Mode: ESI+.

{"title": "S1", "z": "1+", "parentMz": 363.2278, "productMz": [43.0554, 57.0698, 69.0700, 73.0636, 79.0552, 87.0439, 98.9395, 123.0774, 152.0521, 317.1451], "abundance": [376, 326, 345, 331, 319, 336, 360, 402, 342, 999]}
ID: Small ions: 87.0439 C4H7O2+, 79.0552 C6H7+, 69.0700 C5H9+, 57.0698 C4H9+.

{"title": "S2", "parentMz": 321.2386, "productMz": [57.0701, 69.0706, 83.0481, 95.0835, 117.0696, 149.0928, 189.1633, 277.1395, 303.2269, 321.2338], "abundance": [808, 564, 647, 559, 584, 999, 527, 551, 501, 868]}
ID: Neutral losses: H2O to 303.2269. Small ions: 117.0696 C9H9+, 69.0706 C5H9+, 57.0701 C4H9+. Tentative formulas, best first: C15H33N2O5+ (58% of fragment height).

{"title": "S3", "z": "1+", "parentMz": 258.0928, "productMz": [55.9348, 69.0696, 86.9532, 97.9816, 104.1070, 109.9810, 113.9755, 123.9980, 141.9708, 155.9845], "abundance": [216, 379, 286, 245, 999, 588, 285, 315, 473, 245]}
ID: Small ions: 69.0696 C5H9+.

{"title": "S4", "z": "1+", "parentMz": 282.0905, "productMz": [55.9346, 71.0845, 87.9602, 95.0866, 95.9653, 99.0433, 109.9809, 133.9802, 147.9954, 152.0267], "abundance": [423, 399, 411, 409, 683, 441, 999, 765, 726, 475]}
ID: Tentative formulas, best first: C12H16N3O3S+ (83% of fragment height). If right, neutral C12H15N3O3S, [M+H]+. Under C12H16N3O3S+: peaks explained: 152.0267 C6H6N3S+, 109.9809 C3N3S+, 99.0433 C5H7O2+, 95.0866 C7H11+, 71.0845 C5H11+.

{"title": "S5", "z": "1+", "parentMz": 195.1369, "productMz": [57.0693, 84.9611, 91.0535, 95.0704, 107.0842, 121.0985, 124.0516, 137.0578, 138.0642, 165.0903], "abundance": [157, 187, 269, 191, 198, 100, 110, 505, 108, 999], "label": ["C4H9+", "", "C7H7+", "", "C8H11+ (loss of C4H8O2)", "", "C7H8O2+•", "", "", "C10H13O2+ (loss of C2H6)"]}
ID: Ion formula probably C12H19O2+. (p = 0.53).

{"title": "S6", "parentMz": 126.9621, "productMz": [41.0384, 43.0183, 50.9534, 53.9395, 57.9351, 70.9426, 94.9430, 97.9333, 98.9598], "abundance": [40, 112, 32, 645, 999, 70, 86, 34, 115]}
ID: Reads as inorganic or metal-containing ion. (p = 0.80).

{"title": "S7", "z": "1+", "parentMz": 449.1914, "productMz": [46.0659, 67.0528, 69.0696, 115.0753, 121.0514, 221.0540, 289.2104, 325.2082, 335.1218, 414.2998], "abundance": [62, 58, 82, 460, 58, 999, 68, 64, 519, 60], "label": ["", "", "C5H9+", "C6H11O2+", "", "C6H15NaO5P+", "", "", "C12H25NaO7P+", ""]}
ID: Ion formula probably C18H35NaO9P+. (p = 0.80).
Candidates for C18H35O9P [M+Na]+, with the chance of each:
- CCCCOCCOP(=O)(OCCOC(=O)CCC)OCCOC(=O)CCC (in silico) 13%
- CCCCOCCOP(=O)(OCCOC(=O)C(C)C)OCCOC(=O)C(C)C (in silico) 6%
- none of these 81%

{"title": "S8", "parentMz": 424.3054, "productMz": [67.0555, 95.0837, 148.0056, 189.0922, 287.1971, 335.2397, 352.2168, 353.2452, 371.2561, 372.2590], "abundance": [86, 84, 94, 105, 87, 215, 86, 333, 999, 89], "label": ["", "", "", "C12H13O2+", "", "", "", "C24H33O2+ (loss of H9NO3)", "C24H35O3+ (loss of 2 H2O + NH3)", ""]}
ID: Likely formula C24H38O5 ([M+NH4]+, ion C24H42NO5+). (p = 0.88).
Candidates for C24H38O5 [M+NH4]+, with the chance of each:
- 3-alpha-7-beta-12-keto, CC(CCC(=O)O)C1CCC2C3C(O)CC4CC(O)CCC4(C)C3CC(=O)C12C 24%
- 7-Ketodeoxycholic acid, CC(CCC(=O)O)C1CCC2C3C(=O)CC4CC(O)CCC4(C)C3CC(O)C12C 13%
- 3beta,7alpha,12alpha-Trihydroxychol-5-en-24-oic Acid, CC(CCC(=O)O)C1CCC2C3C(O)C=C4CC(O)CCC4(C)C3CC(O)C12C 6%
- CC(CCC(=O)O)C1CCC2C3C(O)CC4CC(O)CCC4(C)C3C(=O)CC12C 4%
- CC(CCC(=O)O)C1CCC2C3OC(=O)CC4CC(O)CCC4(C)C3CCC12C 4%
- none of these 49%

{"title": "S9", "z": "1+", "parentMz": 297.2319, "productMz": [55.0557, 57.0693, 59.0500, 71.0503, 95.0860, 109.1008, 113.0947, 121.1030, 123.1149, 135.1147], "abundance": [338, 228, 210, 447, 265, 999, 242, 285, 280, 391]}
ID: Small ions: 109.1008 C8H13+, 95.0860 C7H11+, 59.0500 C3H7O+, 57.0693 C4H9+.

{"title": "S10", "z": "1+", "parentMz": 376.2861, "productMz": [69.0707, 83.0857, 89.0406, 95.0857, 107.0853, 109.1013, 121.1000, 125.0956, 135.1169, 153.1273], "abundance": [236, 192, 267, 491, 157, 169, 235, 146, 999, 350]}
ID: Tentative formulas, best first: C23H38NO3+ (83% of fragment height). Under C23H38NO3+: fragment formulas: 153.1273 C10H17O+, 135.1169 C10H15+, 125.0956 C8H13O+, 121.1000 C9H13+, 109.1013 C8H13+, 107.0853 C8H11+, 95.0857 C7H11+, 83.0857 C6H11+, 69.0707 C5H9+.

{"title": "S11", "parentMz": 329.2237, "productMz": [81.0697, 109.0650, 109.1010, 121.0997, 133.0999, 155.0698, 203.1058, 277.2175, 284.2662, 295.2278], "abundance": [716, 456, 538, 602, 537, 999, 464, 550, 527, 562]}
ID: Small ions: 109.1010 C8H13+, 81.0697 C6H9+.

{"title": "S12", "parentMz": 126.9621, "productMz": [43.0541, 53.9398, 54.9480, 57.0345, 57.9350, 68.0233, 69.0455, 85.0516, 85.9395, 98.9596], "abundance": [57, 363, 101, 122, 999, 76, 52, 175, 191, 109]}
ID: Reads as inorganic or metal-containing ion. (p = 0.80).

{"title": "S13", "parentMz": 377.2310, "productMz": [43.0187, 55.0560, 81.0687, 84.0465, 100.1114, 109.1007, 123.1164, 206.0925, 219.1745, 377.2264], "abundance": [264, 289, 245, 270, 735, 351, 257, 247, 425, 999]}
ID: Small ions: 123.1164 C9H15+, 109.1007 C8H13+, 100.1114 C6H14N+, 43.0187 C2H3O+.

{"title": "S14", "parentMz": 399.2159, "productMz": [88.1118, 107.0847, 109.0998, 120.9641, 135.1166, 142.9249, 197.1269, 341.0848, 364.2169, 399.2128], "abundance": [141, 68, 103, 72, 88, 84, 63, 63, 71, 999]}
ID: Small ions: 135.1166 C10H15+, 88.1118 C5H14N+.

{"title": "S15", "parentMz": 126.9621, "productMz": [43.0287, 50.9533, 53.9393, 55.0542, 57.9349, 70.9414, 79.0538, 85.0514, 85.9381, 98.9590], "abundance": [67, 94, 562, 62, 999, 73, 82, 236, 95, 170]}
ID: Reads as inorganic or metal-containing ion. (p = 0.80).

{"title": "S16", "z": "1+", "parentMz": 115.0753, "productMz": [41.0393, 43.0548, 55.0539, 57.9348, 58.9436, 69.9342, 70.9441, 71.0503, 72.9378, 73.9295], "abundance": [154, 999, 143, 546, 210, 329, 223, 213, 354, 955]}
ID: The ion is C6H11O2+. Much of the strong signal is not assigned to this ion.

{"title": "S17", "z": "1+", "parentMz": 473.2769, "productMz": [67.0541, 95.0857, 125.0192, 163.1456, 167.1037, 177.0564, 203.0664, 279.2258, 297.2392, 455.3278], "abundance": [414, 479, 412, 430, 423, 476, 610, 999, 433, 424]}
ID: Small ions: 95.0857 C7H11+, 67.0541 C5H7+.

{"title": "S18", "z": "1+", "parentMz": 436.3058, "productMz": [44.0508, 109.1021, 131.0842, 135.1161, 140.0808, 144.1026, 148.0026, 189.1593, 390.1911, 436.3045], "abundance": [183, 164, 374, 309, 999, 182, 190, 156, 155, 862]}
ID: Ion formula probably C25H42NO5+.

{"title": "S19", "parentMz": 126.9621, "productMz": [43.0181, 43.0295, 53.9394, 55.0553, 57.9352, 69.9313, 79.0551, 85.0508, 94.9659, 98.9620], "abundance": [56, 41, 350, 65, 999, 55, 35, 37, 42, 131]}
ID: Reads as inorganic or metal-containing ion. (p = 0.80).

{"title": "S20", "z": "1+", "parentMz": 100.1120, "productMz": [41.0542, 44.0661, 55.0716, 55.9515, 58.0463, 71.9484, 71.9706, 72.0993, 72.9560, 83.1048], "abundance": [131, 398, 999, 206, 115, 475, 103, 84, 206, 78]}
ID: The ion is C6H14N+. Much of the strong signal is not assigned to this ion.

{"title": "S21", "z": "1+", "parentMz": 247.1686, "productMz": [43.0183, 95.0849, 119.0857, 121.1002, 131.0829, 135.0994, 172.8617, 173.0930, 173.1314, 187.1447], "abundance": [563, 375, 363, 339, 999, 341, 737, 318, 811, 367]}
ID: The ion is C16H23O2+.

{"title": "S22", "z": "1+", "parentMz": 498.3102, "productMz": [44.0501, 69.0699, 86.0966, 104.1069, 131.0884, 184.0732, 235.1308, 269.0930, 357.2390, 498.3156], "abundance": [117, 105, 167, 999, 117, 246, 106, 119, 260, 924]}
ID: Small ions: 104.1069 C5H14NO+, 86.0966 C5H12N+, 69.0699 C5H9+, 44.0501 C2H6N+.

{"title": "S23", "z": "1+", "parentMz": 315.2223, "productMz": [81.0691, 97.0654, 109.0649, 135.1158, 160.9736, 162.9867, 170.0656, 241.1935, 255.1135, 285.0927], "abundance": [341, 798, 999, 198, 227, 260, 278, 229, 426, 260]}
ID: Small ions: 97.0654 C6H9O+.

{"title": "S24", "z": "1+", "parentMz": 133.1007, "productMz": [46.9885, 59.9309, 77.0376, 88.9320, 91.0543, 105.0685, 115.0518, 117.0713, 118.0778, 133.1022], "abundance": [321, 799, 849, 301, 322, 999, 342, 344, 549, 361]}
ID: The ion is C10H13+.

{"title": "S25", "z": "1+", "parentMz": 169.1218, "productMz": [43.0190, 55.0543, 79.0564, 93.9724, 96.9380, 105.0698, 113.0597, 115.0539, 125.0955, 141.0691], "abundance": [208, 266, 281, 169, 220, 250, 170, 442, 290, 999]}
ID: The ion is C10H17O2+. Much of the strong signal is not assigned to this ion.

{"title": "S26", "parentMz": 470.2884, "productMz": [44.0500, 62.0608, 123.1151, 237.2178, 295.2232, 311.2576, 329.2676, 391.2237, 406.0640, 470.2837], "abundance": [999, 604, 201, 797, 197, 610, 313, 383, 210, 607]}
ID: Neutral losses: C2H8NO4P to 329.2676. Small ions: 62.0608 C2H8NO+, 44.0500 C2H6N+.

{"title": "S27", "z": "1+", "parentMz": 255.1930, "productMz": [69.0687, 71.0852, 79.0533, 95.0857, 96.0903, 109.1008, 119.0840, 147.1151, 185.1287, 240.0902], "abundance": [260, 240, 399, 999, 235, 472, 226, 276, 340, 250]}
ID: Small ions: 71.0852 C5H11+, 69.0687 C5H9+.

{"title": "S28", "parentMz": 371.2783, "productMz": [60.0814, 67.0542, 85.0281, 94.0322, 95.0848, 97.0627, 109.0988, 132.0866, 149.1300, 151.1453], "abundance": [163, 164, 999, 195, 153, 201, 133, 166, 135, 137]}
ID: Small ions: 85.0281 C4H5O2+, 67.0542 C5H7+, 60.0814 C3H10N+. Tentative formulas, best first: C22H35N4O+ (46% of fragment height).

{"title": "S29", "z": "1+", "parentMz": 163.1472, "productMz": [67.0545, 69.0698, 79.0535, 81.0702, 91.0536, 93.0696, 95.0486, 95.0847, 105.0701, 121.1006], "abundance": [481, 400, 341, 454, 613, 999, 405, 579, 613, 428], "label": ["C5H7+ (loss of C7H12)", "C5H9+ (loss of C7H10)", "C6H7+ (loss of C6H12)", "C6H9+ (loss of C6H10)", "C7H7+ (loss of C5H12)", "C7H9+ (loss of C5H10)", "", "C7H11+ (loss of C5H8)", "C8H9+ (loss of C4H10)", "C9H13+ (loss of C3H6)"]}
ID: Ion formula probably C12H19+. (p = 0.54).

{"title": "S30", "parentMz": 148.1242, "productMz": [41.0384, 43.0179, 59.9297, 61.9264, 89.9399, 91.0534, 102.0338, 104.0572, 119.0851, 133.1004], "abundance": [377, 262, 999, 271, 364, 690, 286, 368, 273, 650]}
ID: Small ions: 119.0851 C9H11+.

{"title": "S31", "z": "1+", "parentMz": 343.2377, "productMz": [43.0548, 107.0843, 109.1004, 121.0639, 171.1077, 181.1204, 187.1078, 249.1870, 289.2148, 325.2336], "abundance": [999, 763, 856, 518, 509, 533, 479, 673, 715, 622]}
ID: Small ions: 43.0548 C3H7+.

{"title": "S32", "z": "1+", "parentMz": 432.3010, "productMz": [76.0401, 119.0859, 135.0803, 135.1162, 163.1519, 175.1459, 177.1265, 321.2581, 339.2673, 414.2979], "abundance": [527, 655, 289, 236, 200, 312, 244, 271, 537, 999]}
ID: Small ions: 135.1162 C10H15+, 119.0859 C9H11+, 76.0401 C2H6NO2+.

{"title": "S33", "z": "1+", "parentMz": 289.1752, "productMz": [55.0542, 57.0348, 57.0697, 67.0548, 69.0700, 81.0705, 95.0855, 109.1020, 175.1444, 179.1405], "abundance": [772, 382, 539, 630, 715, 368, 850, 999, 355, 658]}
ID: Small ions: 109.1020 C8H13+, 95.0855 C7H11+, 81.0705 C6H9+, 69.0700 C5H9+, 67.0548 C5H7+, 57.0697 C4H9+, 55.0542 C4H7+. Tentative formulas, best first: C13H25N2O5+ (85% of fragment height).

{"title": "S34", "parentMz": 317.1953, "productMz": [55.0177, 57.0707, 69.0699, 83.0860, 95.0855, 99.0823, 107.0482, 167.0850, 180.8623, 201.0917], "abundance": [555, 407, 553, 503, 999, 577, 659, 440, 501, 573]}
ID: Small ions: 95.0855 C7H11+, 83.0860 C6H11+, 69.0699 C5H9+, 57.0707 C4H9+, 55.0177 C3H3O+.

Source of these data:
Organism: Homo sapiens
Acquired on: 6545 Q-TOF LC/MS
Study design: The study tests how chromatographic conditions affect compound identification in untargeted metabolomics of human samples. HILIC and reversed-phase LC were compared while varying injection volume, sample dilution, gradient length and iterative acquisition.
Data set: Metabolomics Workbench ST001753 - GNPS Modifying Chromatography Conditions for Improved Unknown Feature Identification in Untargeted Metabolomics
Tags: GNPS
